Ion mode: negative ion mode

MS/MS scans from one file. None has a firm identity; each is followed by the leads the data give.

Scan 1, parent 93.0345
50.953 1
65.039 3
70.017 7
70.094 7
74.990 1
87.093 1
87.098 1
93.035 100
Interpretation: Losses from the precursor: CO to 65.039.

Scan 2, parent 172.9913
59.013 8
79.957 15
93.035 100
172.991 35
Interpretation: [M-H]- of C6H6O4S, probably Phenylsulfate, O=S(=O)(O)Oc1ccccc1.
Annotated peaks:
m/z 172.991 C6H5O4S- precursor
m/z 93.035 C6H5O- (loss of SO3)
m/z 59.013 C2H3O2-
Possible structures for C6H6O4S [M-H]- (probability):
Phenylsulfate, O=S(=O)(O)Oc1ccccc1: 0.80
O-phenolsulfonic acid, O=S(=O)(O)c1ccccc1O: 0.04
other: 0.16

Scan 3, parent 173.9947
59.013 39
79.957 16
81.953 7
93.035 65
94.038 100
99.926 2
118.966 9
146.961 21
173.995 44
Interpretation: Losses from the precursor: SO3 to 94.038.

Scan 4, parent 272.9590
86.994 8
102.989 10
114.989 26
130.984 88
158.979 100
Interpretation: Reads as inorganic or metal-containing ion.

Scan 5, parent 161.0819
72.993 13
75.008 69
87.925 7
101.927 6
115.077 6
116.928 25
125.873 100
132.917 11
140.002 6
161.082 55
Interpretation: Composition C7H13O4-; not identified further.

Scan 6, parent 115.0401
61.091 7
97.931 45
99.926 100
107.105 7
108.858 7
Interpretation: Composition C5H7O3-; not identified further. Some main peaks are unassigned, so the spectrum may be mixed.

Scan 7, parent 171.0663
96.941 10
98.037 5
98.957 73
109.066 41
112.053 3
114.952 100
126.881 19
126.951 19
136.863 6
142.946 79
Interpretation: Likely formula C8H12O4 ([M-H]-, ion C8H11O4-). Some main peaks are unassigned, so the spectrum may be mixed.

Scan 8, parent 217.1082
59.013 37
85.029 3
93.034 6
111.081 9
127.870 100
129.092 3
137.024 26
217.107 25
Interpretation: Tentative composition C10H17O5-. Some main peaks are unassigned, so the spectrum may be mixed.

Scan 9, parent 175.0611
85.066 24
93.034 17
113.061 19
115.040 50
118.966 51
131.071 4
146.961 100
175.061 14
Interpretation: Composition C7H11O5-; not identified further.

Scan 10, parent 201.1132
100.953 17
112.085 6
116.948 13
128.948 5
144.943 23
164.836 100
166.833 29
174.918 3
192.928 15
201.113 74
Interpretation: Composition C10H17O4-; not identified further. Some main peaks are unassigned, so the spectrum may be mixed.

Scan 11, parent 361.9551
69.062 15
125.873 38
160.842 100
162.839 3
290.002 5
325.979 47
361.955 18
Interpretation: Reads as inorganic or metal-containing ion.

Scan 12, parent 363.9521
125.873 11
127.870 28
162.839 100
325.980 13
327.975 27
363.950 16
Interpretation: Reads as inorganic or metal-containing ion.

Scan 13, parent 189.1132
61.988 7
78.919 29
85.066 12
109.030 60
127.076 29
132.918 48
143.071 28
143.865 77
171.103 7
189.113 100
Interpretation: Composition C9H17O4-; not identified further.

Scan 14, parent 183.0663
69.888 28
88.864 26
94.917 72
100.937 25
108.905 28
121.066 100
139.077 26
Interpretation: Likely formula C9H12O4 ([M-H]-, ion C9H11O4-). Some main peaks are unassigned, so the spectrum may be mixed.

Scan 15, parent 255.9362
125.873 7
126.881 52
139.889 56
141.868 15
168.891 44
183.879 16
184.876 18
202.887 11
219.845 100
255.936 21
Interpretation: Reads as inorganic or metal-containing ion.
